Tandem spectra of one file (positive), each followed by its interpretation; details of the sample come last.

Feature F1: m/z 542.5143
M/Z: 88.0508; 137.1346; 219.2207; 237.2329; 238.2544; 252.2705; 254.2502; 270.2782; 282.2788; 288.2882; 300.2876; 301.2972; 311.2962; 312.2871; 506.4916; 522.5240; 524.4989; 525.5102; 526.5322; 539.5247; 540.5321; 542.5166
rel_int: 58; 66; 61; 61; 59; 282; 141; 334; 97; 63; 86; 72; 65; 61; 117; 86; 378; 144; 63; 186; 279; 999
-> Composition C33H68NO4+; not identified further. Eluted at 9.2 min.

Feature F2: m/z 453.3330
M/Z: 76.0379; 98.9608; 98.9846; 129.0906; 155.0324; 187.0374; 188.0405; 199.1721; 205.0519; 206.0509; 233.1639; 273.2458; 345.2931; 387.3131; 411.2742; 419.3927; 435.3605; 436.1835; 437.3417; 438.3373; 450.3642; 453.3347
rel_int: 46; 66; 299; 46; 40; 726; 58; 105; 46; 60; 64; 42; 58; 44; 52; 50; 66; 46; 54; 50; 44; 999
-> Tentative composition C23H50O6P+. A better scan would help confirm this. Eluted at 9.2 min.
Assigned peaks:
  98.9846 H4O4P+
  129.0906 C7H13O2+
  187.0374 C4H12O6P+
  453.3347 C23H50O6P+ (precursor)
Candidates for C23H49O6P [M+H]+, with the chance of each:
  2,3-dihydroxypropyl icosyl hydrogen phosphate, CCCCCCCCCCCCCCCCCCCCOP(=O)(O)OCC(O)CO, p=0.08
  CC(C)(CCCCCO)CCCCOCCCCC(C)(C)CCCCOP(=O)(O)O, p=0.03
  not listed, p=0.89

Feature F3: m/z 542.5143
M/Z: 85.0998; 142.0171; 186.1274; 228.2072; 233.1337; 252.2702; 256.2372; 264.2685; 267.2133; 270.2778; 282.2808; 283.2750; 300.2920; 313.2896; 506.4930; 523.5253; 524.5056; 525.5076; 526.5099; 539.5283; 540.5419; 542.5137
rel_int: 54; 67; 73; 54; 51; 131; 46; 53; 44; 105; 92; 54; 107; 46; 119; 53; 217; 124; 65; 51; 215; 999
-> Tentatively the lipid Cer 33:0;O3 (C33H67NO4, [M+H]+). Eluted at 9.1 min.

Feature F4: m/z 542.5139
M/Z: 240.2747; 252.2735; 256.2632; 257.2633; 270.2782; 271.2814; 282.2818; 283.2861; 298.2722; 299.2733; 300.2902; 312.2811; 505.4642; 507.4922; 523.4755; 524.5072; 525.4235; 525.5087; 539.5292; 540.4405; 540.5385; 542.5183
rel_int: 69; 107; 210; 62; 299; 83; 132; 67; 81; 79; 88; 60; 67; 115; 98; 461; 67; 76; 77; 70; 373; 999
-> Composition C33H68NO4+; not identified further. Eluted at 9.1 min.

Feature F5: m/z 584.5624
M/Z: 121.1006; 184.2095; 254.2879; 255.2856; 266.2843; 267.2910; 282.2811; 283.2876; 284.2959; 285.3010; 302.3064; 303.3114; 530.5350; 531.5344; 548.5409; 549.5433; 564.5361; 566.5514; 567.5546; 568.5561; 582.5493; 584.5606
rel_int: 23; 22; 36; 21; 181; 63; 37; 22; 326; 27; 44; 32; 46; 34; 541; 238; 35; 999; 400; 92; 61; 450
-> Tentatively the lipid Cer 36:0;O3 (C36H73NO4, [M+H]+). Eluted at 9.0 min.
Assigned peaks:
  266.2843 C18H36N+
  284.2959 C18H38NO+
  302.3064 C18H40NO2+
  548.5409 C36H70NO2+ (2 H2O lost)
  566.5514 C36H72NO3+ (H2O lost)
  584.5606 C36H74NO4+ (precursor)

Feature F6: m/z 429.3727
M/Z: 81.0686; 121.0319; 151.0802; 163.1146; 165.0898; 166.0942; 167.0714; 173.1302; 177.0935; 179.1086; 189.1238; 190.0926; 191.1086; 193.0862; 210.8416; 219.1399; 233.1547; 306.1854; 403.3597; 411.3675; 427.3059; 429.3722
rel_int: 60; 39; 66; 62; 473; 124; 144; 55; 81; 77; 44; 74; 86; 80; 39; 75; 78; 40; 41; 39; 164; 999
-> Composition C29H49O2+; not identified further. Eluted at 9.1 min.

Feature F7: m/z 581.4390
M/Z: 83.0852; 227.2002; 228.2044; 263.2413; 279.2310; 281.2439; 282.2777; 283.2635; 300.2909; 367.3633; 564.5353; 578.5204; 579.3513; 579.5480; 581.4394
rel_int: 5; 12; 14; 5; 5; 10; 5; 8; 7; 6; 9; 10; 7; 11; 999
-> Tentative composition C32H62NaO7+. Another ion of the same compound would help confirm this. Eluted at 9.2 min.

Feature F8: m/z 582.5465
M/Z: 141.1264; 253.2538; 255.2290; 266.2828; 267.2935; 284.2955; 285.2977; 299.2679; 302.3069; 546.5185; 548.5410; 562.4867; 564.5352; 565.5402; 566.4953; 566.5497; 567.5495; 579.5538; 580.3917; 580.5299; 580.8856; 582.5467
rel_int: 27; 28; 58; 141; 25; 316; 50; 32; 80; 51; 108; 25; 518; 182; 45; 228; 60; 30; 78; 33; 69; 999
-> Composition C36H72NO4+; not identified further. A better scan would help confirm this. Eluted at 9.1 min.

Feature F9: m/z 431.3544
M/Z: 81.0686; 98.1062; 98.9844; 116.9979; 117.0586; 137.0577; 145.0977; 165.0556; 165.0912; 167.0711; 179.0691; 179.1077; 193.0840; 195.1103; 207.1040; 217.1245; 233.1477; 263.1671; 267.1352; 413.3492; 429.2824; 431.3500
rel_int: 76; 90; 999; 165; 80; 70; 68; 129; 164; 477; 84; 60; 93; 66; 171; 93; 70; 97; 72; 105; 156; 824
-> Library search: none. No formula scored well. Fragments with one fitting formula: 167.0711 C9H11O3+, 145.0977 C6H13N2O2+. Eluted at 9.1 min.

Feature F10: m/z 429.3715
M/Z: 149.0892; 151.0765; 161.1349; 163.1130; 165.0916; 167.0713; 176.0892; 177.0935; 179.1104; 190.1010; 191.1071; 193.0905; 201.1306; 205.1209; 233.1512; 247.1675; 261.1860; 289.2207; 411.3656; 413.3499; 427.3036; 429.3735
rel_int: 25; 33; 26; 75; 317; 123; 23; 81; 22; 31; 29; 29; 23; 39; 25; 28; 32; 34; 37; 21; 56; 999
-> Tentative composition C29H49O2+. Eluted at 9.1 min.
Assigned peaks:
  151.0765 C9H11O2+
  163.1130 C11H15O+
  165.0916 C10H13O2+
  191.1071 C12H15O2+
  261.1860 C17H25O2+ (C12H24 lost)
  429.3735 C29H49O2+ (precursor)

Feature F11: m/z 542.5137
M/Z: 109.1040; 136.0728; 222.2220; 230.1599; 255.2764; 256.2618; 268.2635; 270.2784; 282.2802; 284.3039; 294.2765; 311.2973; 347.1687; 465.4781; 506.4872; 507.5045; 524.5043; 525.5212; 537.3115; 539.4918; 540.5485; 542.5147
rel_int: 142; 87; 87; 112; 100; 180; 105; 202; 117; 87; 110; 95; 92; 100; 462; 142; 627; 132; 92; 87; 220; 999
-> Tentative composition C33H68NO4+. Eluted at 9.1 min.

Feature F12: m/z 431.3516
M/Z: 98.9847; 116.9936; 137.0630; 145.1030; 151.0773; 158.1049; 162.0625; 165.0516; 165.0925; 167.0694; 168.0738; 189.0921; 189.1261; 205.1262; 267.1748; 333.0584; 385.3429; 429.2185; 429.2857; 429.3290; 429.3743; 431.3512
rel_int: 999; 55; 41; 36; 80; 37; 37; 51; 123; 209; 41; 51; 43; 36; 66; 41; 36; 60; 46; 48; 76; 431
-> Tentative composition C28H47O3+. A better scan would help confirm this. Much of the strong signal is not assigned to this ion. Eluted at 9.0 min.

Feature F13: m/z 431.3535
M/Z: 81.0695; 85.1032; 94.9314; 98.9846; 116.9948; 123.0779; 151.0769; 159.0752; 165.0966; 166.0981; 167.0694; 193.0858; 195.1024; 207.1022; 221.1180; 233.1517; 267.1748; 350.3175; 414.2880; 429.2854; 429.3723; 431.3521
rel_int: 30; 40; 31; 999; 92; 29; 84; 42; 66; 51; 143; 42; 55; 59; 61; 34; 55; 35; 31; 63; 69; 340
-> Tentative composition C28H47O3+. A better scan would help confirm this. Much of the strong signal is not assigned to this ion. Eluted at 9.1 min.

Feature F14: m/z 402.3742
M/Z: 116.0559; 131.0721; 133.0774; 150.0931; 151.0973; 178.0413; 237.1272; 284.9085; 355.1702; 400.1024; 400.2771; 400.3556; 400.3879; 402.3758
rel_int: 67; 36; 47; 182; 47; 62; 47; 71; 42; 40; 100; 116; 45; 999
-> Tentative composition C27H48NO+. A better scan would help confirm this. Eluted at 9.1 min.

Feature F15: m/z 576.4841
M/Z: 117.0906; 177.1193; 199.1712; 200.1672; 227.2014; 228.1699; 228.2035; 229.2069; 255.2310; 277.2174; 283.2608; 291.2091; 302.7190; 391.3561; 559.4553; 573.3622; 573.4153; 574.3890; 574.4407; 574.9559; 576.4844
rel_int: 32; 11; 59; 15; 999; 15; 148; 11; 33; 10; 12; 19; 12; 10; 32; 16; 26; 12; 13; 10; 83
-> Tentative composition C32H66NO7+. Another ion of the same compound would help confirm this. Eluted at 9.2 min.
Assigned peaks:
  227.2014 C14H27O2+
  576.4844 C32H66NO7+ (precursor)

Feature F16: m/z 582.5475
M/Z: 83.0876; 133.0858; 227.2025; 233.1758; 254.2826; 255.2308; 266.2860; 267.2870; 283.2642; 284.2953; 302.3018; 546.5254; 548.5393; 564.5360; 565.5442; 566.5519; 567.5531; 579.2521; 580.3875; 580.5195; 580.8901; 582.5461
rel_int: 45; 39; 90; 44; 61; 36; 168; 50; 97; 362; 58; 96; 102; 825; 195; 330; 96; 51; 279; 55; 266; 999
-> Tentatively the lipid Cer 36:1;O3 (C36H71NO4, [M+H]+). A better scan would help confirm this. Eluted at 9.1 min.
Assigned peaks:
  233.1758 C12H25O4+
  283.2642 C18H35O2+
  284.2953 C18H38NO+
  546.5254 C36H68NO2+ (2 H2O lost)
  564.5360 C36H70NO3+ (H2O lost)
  582.5461 C36H72NO4+ (precursor)

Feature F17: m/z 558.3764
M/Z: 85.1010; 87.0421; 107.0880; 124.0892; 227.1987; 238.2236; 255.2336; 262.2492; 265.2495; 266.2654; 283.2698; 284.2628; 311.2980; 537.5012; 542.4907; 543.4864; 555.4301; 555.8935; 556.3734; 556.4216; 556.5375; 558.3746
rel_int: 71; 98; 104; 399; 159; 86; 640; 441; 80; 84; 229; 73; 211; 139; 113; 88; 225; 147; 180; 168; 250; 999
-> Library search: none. No formula scored well. Fragments with one fitting formula: 85.1010 C6H13+. Eluted at 9.2 min.

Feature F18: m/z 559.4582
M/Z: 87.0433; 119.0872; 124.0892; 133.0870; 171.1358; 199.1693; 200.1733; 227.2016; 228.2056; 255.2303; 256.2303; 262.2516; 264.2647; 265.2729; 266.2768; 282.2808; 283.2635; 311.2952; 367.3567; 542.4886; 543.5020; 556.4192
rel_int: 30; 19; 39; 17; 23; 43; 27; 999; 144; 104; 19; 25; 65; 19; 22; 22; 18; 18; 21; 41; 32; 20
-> C32H63O7+; most likely C32H62O7 as [M+H]+. No structure assigned. A better scan would help confirm this. Eluted at 9.2 min.
Assigned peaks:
  199.1693 C12H23O2+
  227.2016 C14H27O2+
Candidates, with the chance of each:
  CCCCCCCCCCCC(=O)OCCOCCOCCOCCOC(=O)CCCCCCCCCCC as [M+H]+, p=0.45
  CCCCCCCCCCCC(=O)OCCOCCOCCOCCOCCOCCOCCCCCCCC as [M+H-H2O]+, p=0.07
  not listed, p=0.48

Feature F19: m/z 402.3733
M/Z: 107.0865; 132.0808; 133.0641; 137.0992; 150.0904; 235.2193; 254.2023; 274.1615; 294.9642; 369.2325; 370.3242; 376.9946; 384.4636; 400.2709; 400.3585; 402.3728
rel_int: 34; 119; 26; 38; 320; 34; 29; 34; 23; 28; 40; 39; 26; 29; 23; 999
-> Tentative composition C27H48NO+. A better scan would help confirm this. Eluted at 9.1 min.

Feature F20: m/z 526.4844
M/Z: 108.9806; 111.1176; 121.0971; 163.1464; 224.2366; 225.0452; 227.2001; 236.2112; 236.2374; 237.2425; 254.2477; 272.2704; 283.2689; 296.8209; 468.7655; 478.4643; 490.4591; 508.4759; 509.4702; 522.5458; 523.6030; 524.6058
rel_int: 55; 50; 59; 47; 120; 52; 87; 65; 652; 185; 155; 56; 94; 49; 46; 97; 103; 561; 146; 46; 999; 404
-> Composition C32H64NO4+; not identified further. A better scan would help confirm this. Much of the strong signal is not assigned to this ion. Eluted at 9.0 min.

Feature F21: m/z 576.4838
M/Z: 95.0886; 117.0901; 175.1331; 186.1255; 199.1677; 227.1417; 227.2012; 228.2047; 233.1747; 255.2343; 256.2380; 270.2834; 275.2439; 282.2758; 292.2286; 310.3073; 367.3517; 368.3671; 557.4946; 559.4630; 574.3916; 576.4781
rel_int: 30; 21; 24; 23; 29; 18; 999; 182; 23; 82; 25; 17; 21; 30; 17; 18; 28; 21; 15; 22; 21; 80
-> Tentative composition C32H66NO7+. Another ion of the same compound would help confirm this. Eluted at 9.2 min.
Assigned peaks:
  227.2012 C14H27O2+
  576.4781 C32H66NO7+ (precursor)

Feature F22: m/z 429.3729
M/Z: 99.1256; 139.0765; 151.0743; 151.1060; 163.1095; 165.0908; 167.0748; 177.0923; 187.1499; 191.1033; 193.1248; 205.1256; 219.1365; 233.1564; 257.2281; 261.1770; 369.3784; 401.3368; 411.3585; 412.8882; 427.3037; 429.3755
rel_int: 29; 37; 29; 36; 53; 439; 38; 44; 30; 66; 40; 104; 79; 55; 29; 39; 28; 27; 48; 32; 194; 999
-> Composition C29H49O2+; not identified further. Eluted at 9.1 min.

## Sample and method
Source: Homo sapiens
Acquired on: maXis
Study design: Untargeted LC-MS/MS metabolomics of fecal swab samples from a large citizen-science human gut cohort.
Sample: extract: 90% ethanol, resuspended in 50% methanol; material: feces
Title: AmericanGut3K dataset
MassIVE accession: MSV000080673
